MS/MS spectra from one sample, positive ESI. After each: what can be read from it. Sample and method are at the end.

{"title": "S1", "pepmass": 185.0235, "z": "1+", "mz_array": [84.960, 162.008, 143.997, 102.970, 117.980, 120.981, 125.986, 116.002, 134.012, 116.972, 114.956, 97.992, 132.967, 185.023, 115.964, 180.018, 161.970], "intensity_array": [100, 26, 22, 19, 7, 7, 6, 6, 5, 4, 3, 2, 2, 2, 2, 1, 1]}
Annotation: Reads as calcium adduct ion (CaC5H9N2O3+). (p = 0.93). tR 277 s.

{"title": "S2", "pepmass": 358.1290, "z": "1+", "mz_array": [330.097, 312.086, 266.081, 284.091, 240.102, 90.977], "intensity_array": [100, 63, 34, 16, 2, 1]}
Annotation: Ion C19H20NO6+, likely [M+H]+ of C19H19NO6; structure open. (p = 0.87). tR 290 s.
Candidates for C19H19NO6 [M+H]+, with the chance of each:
  CCOC(=O)c1cn2c(cc1=O)-c1cc3c(cc1CC2)OCC(O)CO3, p=0.10
  something else, p=0.90
Peaks:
  330.097 C17H16NO6+
  312.086 C17H14NO5+
  284.091 C16H14NO4+
  266.081 C16H12NO3+

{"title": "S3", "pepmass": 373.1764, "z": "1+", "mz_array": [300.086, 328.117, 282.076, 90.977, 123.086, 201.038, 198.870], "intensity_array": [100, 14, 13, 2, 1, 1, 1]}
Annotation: Candidate ion formulas, none certain: C20H25N2O5+, score 0.22. tR 296 s.

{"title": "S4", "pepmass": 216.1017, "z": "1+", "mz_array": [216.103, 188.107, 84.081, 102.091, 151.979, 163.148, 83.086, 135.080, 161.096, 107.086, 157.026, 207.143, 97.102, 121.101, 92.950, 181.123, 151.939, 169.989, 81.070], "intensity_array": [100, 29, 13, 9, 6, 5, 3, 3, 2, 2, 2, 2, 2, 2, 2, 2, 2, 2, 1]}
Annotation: Ion C13H14NO2+, likely [M+H]+ of C13H13NO2; structure open. (p = 0.77). tR 267 s.
Peaks:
  216.103 C13H14NO2+ precursor
  188.107 C12H14NO+
  161.096 C11H13O+
  135.080 C9H11O+
  107.086 C8H11+
  84.081 C5H10N+
  81.070 C6H9+

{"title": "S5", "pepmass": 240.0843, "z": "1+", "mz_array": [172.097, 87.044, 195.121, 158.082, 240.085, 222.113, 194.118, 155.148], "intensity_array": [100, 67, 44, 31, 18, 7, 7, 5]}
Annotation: Not annotated. tR 273 s.

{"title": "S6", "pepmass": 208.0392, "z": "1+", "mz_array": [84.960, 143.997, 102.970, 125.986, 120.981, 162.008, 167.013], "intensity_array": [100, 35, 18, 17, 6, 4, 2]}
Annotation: Reads as calcium adduct ion (CaC7H10N3O2+). (p = 0.80). tR 288 s.

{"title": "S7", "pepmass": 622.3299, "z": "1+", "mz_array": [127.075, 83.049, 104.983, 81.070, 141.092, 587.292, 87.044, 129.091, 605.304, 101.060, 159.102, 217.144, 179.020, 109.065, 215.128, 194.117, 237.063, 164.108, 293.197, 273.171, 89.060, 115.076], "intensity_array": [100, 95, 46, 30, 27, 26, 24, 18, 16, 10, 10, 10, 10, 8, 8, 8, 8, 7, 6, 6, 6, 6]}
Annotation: Neutral losses: NH3 to 605.304, H2O + NH3 to 587.292. tR 280 s.

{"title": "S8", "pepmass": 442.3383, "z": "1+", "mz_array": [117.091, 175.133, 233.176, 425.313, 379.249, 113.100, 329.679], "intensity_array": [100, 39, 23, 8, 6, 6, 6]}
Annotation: [M+NH4]+ of C21H44O8, probably PPG (7), CC(O)COC(C)COC(C)COC(C)COC(C)COC(C)COC(C)CO. Class: Organooxygen compounds. (p = 0.74). tR 277 s.
Candidates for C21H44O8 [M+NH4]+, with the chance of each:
  PPG (7), CC(O)COC(C)COC(C)COC(C)COC(C)COC(C)COC(C)CO, p=0.74
  CC(O)COCC(C)OCC(C)OCC(C)OCC(C)OCC(C)OCC(C)O, p=0.04
  something else, p=0.22
Peaks:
  425.313 C21H45O8+
  233.176 C12H25O4+
  175.133 C9H19O3+
  117.091 C6H13O2+

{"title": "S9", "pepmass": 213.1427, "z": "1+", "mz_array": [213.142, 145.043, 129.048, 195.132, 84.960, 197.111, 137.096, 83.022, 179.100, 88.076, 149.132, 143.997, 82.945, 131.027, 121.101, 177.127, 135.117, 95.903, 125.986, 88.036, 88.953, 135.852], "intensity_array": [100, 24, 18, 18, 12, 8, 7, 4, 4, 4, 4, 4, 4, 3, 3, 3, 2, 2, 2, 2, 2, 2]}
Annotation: Neutral losses: H2O to 195.132. tR 275 s.

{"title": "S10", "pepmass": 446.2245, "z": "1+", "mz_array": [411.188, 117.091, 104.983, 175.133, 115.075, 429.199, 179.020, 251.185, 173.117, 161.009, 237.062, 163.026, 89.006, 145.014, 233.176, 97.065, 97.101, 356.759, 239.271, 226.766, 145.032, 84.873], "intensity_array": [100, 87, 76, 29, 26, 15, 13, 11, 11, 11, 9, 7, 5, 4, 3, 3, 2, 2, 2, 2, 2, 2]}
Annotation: Ion formula probably C18H40NO7S2+. (p = 0.79). tR 288 s.
Peaks:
  429.199 C18H37O7S2+
  411.188 C18H35O6S2+
  251.185 C12H27O5+
  237.062 C9H17O3S2+
  175.133 C9H19O3+
  173.117 C9H17O3+
  117.091 C6H13O2+
  115.075 C6H11O2+
  89.006 C3H5OS+

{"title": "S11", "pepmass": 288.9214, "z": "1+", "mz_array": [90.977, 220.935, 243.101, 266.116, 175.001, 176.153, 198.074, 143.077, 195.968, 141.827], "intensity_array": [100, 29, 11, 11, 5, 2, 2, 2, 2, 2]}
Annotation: Reads as inorganic or metal-containing ion. A better scan would help confirm this. (p = 0.78). tR 272 s.

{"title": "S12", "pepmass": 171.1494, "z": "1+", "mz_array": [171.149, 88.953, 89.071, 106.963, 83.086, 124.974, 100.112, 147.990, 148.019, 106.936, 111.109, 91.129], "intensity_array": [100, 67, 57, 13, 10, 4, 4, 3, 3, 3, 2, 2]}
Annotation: Ion C9H19N2O+, likely [M+H]+ of C9H18N2O; structure open. tR 297 s.

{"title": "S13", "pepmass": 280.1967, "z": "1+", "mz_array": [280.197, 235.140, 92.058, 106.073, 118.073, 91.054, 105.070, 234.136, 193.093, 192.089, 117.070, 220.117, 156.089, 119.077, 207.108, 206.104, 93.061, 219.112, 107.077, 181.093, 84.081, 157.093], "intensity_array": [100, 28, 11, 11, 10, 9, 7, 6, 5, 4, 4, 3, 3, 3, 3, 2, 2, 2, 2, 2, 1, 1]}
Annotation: Ion formula probably C20H24N+. The selected precursor is its M+2 isotope peak. tR 287 s.

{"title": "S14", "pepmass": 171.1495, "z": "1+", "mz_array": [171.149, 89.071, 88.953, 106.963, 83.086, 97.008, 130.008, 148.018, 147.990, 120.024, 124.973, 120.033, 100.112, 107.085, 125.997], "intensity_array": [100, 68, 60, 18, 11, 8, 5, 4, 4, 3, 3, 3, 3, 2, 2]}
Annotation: Ion formula probably C9H19N2O+. The call may need more than this one scan. tR 265 s.

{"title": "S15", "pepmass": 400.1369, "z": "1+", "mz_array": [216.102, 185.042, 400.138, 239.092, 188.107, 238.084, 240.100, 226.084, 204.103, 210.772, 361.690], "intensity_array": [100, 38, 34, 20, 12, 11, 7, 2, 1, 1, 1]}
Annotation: Ion C19H23NNaO7+, likely [M+Na]+ of C19H23NO7; structure open. (p = 0.85). tR 268 s.
Peaks:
  400.138 C19H23NNaO7+ precursor
  240.100 C13H15NNaO2+
  239.092 C12H15O5+
  238.084 C13H13NNaO2+
  216.102 C13H14NO2+
  188.107 C12H14NO+
  185.042 C6H10NaO5+

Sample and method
Instrument: Q-Exactive
Study design: Method optimization for dissolved organic matter sampled at a pier, testing concentration approaches. Runs include blanks and pooled quality control samples.
Run type: pooled QC
Dataset: DOM Scripps Pier - 02162016 - concentration
